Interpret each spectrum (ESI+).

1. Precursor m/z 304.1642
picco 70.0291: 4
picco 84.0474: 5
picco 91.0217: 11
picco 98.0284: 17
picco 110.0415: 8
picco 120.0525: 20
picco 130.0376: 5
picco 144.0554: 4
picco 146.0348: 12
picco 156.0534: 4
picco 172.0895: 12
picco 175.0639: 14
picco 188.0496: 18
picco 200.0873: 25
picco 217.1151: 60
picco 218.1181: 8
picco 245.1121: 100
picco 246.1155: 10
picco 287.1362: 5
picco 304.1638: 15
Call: Likely magnesium adduct ion: MgC14H29O3Cl+. RT 0.8 min.

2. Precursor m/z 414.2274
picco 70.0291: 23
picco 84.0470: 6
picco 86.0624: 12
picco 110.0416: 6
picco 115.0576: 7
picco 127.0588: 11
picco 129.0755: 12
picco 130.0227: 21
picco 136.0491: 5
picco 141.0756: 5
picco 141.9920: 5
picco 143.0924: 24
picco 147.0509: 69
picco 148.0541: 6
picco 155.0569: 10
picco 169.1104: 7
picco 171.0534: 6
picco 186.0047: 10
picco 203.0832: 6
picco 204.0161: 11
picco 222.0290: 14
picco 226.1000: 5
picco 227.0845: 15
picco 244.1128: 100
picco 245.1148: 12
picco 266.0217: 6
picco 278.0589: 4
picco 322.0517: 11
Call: Likely magnesium adduct ion: MgC18H36N3O4S+. RT 1.0 min.

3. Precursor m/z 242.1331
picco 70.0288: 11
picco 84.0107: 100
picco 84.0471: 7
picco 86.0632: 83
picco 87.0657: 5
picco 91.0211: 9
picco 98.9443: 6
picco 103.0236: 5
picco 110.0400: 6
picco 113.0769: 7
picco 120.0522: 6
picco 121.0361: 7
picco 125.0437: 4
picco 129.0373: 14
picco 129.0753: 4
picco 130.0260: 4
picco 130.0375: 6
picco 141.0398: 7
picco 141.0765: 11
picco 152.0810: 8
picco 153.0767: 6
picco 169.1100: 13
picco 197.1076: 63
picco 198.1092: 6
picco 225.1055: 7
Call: Low-mass fragments fit 70.0288 C3H4NO+. RT 1.1 min.

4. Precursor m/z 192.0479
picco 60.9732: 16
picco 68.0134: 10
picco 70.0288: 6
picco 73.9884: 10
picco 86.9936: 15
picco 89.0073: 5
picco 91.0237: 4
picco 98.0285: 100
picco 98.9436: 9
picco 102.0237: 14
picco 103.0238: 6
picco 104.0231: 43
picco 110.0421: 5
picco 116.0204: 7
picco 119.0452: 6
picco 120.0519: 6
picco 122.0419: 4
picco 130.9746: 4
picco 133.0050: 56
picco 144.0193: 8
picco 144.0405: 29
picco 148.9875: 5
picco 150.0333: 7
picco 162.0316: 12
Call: Low-mass fragments fit 68.0134 C3H2NO+. RT 1.0 min.

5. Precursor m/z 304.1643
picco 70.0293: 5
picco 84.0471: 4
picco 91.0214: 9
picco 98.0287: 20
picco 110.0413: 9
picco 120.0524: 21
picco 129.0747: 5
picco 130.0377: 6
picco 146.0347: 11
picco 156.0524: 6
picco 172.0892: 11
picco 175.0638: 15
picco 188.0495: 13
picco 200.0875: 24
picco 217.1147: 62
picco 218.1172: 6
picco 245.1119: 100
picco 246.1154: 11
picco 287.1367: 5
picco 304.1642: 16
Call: Likely magnesium adduct ion: MgC14H29O3Cl+. RT 0.8 min.

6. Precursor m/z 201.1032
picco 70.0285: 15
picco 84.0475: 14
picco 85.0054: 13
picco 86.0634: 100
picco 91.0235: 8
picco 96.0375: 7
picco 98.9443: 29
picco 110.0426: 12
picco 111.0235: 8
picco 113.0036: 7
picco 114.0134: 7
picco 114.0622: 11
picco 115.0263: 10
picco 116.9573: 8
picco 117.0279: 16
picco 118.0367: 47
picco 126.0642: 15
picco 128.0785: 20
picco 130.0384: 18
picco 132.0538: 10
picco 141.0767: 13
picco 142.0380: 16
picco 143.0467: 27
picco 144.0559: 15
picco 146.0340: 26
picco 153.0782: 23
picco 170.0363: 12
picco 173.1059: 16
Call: Low-mass fragments fit 70.0285 C3H4NO+. RT 0.6 min.

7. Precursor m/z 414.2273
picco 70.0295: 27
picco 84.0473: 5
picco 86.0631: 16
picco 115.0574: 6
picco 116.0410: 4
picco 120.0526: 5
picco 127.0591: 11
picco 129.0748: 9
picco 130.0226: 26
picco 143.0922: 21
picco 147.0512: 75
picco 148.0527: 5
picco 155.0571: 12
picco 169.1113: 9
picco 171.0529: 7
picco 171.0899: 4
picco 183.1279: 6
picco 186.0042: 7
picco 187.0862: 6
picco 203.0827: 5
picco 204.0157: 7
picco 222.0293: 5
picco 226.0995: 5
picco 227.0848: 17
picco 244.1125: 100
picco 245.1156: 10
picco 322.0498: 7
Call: Likely magnesium adduct ion: MgC18H36N3O4S+. RT 1.1 min.

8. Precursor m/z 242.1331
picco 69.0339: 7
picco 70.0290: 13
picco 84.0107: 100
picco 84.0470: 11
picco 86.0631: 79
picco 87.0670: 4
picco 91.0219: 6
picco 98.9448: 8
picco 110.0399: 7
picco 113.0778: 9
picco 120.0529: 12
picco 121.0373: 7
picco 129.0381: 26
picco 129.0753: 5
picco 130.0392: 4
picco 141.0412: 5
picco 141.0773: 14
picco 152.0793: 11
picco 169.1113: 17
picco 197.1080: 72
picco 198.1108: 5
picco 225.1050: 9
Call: Low-mass fragments fit 70.0290 C3H4NO+, 69.0339 C4H5O+. RT 1.1 min.

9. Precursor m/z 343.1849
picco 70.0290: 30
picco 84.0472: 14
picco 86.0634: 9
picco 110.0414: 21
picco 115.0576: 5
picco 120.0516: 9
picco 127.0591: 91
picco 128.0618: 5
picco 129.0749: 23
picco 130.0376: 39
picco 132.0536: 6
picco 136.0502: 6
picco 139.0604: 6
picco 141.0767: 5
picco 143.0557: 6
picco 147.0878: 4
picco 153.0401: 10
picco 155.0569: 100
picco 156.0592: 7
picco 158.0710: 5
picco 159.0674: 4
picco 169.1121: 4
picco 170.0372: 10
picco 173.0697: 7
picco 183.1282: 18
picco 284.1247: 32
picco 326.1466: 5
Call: Low-mass fragments fit 158.0710 C9H8N3+, 70.0290 C3H4NO+. RT 1.0 min.

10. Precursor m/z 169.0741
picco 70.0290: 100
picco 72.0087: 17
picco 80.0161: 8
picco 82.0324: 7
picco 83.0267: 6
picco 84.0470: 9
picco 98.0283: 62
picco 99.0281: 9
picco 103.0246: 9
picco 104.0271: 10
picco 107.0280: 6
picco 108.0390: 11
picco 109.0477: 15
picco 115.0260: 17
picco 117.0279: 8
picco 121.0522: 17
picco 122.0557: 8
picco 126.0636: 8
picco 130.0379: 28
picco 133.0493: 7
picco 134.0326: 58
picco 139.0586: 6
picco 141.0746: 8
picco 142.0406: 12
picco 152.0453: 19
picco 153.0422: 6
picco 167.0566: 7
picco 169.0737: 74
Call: Low-mass fragments fit 167.0566 C6H7N4O2+, 70.0290 C3H4NO+. RT 0.6 min.

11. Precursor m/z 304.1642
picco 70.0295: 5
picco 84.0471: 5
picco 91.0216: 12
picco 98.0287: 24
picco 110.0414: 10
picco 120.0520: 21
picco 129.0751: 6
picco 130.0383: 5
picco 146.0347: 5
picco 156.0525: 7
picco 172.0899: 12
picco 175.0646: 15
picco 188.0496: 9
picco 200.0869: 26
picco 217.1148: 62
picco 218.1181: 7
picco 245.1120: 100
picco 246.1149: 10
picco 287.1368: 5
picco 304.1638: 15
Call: Likely magnesium adduct ion: MgC14H29O3Cl+. RT 0.9 min.

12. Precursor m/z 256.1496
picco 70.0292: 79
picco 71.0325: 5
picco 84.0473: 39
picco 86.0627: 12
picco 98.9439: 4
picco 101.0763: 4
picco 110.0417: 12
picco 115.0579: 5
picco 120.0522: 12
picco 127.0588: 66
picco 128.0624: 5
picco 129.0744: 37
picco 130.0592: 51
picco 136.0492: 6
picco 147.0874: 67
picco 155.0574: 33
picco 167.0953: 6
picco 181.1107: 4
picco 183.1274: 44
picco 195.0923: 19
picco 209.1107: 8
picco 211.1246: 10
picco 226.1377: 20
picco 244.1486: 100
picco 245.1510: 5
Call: Mass differences fit CH2O to 226.1377. Low-mass fragments fit 70.0292 C3H4NO+. RT 0.8 min.

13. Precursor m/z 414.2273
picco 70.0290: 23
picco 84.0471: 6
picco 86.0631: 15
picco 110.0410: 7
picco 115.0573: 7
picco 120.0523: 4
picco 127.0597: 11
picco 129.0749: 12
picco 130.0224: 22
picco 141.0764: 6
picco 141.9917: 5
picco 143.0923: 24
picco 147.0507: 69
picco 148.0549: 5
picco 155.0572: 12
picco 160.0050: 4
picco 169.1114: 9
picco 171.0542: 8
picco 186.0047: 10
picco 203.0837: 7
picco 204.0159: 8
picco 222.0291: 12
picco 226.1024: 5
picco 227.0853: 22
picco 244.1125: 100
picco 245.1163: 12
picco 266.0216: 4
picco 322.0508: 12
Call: Likely magnesium adduct ion: MgC18H36N3O4S+. RT 1.0 min.

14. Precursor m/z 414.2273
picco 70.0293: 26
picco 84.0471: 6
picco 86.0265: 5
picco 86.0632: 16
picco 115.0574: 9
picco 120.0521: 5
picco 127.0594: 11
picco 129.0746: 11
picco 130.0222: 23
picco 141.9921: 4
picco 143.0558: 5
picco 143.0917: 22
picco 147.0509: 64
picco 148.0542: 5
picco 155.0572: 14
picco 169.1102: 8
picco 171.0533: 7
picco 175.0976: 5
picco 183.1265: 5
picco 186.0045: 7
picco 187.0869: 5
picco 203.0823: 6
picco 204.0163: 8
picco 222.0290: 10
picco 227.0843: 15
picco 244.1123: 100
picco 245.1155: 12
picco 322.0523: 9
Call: Likely magnesium adduct ion: MgC18H36N3O4S+. RT 1.0 min.

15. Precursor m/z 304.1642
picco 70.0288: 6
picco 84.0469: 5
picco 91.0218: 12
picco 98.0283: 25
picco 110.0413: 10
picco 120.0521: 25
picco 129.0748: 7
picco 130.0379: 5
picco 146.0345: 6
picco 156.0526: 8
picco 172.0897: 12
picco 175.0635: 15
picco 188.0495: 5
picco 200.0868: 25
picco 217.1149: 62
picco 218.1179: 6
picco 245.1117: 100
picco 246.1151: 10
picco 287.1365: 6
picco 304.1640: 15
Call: Likely magnesium adduct ion: MgC14H29O3Cl+. RT 0.9 min.

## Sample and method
Species: Staphylococcus sp.
MS platform: impact HD
Preparation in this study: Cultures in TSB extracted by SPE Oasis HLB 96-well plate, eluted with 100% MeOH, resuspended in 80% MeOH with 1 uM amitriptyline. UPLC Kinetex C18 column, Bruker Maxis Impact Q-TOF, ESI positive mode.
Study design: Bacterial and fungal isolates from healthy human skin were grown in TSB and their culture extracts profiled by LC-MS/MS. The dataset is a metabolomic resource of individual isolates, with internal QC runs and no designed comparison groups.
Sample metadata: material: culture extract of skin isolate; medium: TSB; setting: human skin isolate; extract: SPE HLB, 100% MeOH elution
Dataset: Human Skin Microbiome Isolates
